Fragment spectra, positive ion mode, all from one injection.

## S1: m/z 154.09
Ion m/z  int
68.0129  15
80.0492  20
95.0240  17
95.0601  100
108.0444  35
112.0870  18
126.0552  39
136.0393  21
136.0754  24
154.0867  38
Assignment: No confident match or formula. RT = 401 s

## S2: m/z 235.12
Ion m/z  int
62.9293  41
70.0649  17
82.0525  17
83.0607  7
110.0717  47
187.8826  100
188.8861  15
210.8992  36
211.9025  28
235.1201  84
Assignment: Low-mass fragments fit 110.0717 C5H8N3+, 83.0607 C4H7N2+, 70.0649 C4H8N+. Possible markers: 110.0717 (histidine immonium), 70.0649 (proline immonium). RT = 401 s

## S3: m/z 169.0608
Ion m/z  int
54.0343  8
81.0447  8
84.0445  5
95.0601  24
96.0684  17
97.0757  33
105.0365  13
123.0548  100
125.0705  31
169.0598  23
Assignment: Low-mass fragments fit 125.0705 C6H9N2O+, 97.0757 C5H9N2+, 95.0601 C5H7N2+, 84.0445 C4H6NO+, 81.0447 C4H5N2+, 54.0343 C3H4N+. RT = 402 s

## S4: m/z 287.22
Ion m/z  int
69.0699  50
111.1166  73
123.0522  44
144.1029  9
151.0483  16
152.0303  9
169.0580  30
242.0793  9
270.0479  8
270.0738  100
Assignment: Low-mass fragments fit 111.1166 C8H15+, 69.0699 C5H9+. RT = 403 s

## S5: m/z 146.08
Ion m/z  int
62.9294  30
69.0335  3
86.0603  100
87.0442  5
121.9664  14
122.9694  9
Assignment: Low-mass fragments fit 87.0442 C4H7O2+, 86.0603 C4H8NO+. RT = 404 s

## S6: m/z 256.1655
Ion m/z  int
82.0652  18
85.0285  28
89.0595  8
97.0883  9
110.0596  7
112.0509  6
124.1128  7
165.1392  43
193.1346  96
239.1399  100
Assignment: Low-mass fragments fit 165.1392 C10H17N2+, 112.0509 C4H6N3O+, 110.0596 C6H8NO+, 89.0595 C4H9O2+, 85.0285 C4H5O2+, 82.0652 C5H8N+. RT = 408 s

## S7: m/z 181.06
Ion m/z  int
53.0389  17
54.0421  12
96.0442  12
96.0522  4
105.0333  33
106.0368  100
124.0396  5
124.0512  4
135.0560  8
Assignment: Low-mass fragments fit 124.0396 C6H6NO2+, 96.0442 C5H6NO+, 53.0389 C4H5+. RT = 408 s

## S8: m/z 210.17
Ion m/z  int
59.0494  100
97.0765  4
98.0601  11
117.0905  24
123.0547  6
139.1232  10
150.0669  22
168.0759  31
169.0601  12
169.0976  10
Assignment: Low-mass fragments fit 139.1232 C8H15N2+. RT = 409 s

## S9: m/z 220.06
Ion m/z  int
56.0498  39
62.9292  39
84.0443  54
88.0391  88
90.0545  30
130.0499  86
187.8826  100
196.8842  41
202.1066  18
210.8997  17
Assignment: Low-mass fragments fit 130.0499 C5H8NO3+, 88.0391 C3H6NO2+, 84.0443 C4H6NO+, 56.0498 C3H6N+. Possible markers: 84.0443 (glutamate or glutamine fragment). RT = 411 s

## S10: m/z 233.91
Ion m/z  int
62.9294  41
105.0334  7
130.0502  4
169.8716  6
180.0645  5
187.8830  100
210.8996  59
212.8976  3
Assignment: Likely inorganic or metal-containing ion. (p = 0.80). RT = 411 s

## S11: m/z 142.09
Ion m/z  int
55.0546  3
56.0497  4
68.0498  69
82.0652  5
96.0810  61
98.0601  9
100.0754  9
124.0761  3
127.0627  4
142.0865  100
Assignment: Unknown. RT = 412 s

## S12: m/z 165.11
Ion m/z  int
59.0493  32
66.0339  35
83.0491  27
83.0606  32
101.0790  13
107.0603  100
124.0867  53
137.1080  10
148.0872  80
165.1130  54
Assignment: Low-mass fragments fit 83.0606 C4H7N2+. RT = 413 s

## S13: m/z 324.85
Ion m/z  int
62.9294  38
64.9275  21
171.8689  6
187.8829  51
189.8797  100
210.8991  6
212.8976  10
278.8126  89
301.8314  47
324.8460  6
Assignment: Likely inorganic or metal-containing ion. (p = 0.80). RT = 415 s

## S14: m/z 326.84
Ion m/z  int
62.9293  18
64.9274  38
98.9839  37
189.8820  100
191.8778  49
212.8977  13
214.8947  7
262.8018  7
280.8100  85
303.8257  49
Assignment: Likely inorganic or metal-containing ion. (p = 0.80). RT = 415 s

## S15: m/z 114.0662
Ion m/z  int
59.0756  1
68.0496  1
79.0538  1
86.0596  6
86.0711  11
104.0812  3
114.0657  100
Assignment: Low-mass fragments fit 86.0711 C3H8N3+, 86.0596 C4H8NO+, 68.0496 C4H6N+. RT = 416 s

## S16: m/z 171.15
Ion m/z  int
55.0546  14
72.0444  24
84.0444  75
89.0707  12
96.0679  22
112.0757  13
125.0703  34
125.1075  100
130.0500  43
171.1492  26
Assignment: Low-mass fragments fit 125.1075 C7H13N2+, 112.0757 C6H10NO+, 89.0707 C3H9N2O+, 84.0444 C4H6NO+, 72.0444 C3H6NO+, 55.0546 C4H7+. Possible markers: 84.0444 (glutamate or glutamine fragment). RT = 417 s

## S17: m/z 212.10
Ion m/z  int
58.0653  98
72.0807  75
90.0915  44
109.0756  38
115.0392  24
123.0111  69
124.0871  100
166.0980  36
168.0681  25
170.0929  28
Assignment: Low-mass fragments fit 115.0392 C5H7O3+, 90.0915 C4H12NO+, 72.0807 C4H10N+, 58.0653 C3H8N+. RT = 418 s

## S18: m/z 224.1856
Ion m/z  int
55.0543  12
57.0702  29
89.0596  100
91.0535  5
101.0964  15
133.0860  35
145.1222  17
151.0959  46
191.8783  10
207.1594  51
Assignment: No annotation. RT = 420 s

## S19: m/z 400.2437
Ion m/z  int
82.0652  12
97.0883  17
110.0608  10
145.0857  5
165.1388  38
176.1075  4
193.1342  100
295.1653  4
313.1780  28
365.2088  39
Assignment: Low-mass fragments fit 165.1388 C10H17N2+, 145.0857 C7H13O3+, 82.0652 C5H8N+. RT = 420 s

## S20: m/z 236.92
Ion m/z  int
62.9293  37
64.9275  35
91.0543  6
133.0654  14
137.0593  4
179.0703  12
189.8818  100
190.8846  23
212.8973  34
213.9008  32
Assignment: Likely inorganic or metal-containing ion. (p = 0.80). RT = 420 s

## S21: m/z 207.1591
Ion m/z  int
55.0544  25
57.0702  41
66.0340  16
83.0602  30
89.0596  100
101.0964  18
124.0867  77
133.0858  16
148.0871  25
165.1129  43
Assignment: Low-mass fragments fit 148.0871 C8H10N3+, 133.0858 C6H13O3+, 124.0867 C6H10N3+, 101.0964 C6H13O+, 89.0596 C4H9O2+, 83.0602 C4H7N2+, 66.0340 C4H4N+, 57.0702 C4H9+. Possible markers: 133.0858 (polyethylene glycol unit), 89.0596 (polyethylene glycol unit). RT = 421 s

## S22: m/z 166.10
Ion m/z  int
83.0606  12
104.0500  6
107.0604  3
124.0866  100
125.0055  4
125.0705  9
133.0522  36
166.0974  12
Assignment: Unassigned. RT = 422 s

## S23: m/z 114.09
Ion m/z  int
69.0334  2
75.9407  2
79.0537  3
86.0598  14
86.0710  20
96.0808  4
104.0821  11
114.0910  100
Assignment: Low-mass fragments fit 96.0808 C6H10N+, 86.0710 C3H8N3+, 86.0598 C4H8NO+, 69.0334 C4H5O+. RT = 423 s

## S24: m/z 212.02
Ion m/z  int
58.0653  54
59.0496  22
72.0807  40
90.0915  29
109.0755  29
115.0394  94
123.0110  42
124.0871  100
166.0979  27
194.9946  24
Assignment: Unknown. RT = 423 s

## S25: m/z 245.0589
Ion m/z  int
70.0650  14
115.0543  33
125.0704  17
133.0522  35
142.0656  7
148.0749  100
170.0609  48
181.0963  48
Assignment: Low-mass fragments fit 142.0656 C10H8N+, 115.0543 C9H7+, 70.0650 C4H8N+. RT = 424 s

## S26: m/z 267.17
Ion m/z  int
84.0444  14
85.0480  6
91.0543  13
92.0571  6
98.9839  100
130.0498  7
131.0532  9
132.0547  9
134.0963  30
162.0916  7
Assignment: Low-mass fragments fit 134.0963 C9H12N+, 130.0498 C5H8NO3+, 91.0543 C7H7+, 84.0444 C4H6NO+. RT = 425 s

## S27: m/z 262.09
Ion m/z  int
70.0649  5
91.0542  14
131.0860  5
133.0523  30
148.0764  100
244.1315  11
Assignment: Low-mass fragments fit 131.0860 C10H11+, 91.0542 C7H7+. RT = 425 s

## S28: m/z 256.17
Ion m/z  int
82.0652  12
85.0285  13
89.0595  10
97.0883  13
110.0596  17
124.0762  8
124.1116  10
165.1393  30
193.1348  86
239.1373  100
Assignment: Low-mass fragments fit 124.0762 C7H10NO+, 110.0596 C6H8NO+, 82.0652 C5H8N+. RT = 425 s

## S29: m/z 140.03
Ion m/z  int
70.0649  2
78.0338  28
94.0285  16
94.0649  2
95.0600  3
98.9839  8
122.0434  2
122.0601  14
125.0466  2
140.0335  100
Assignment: Unknown. RT = 427 s

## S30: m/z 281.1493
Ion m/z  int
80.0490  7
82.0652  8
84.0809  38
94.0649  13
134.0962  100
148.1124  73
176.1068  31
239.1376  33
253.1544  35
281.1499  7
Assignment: Low-mass fragments fit 148.1124 C10H14N+, 134.0962 C9H12N+, 94.0649 C6H8N+, 84.0809 C5H10N+, 82.0652 C5H8N+, 80.0490 C5H6N+. Possible markers: 84.0809 (lysine or pipecolate immonium). RT = 427 s

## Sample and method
Organism or sample type: Homo sapiens
Acquired on: Q Exactive
Smoking: ExSmoker
Method: pHILIC, Q Exactive, positive mode MS/MS
Material: urine
Clinical group: resistant hypertension patients
Extract: chloroform/methanol/water (1:3:1)
Title: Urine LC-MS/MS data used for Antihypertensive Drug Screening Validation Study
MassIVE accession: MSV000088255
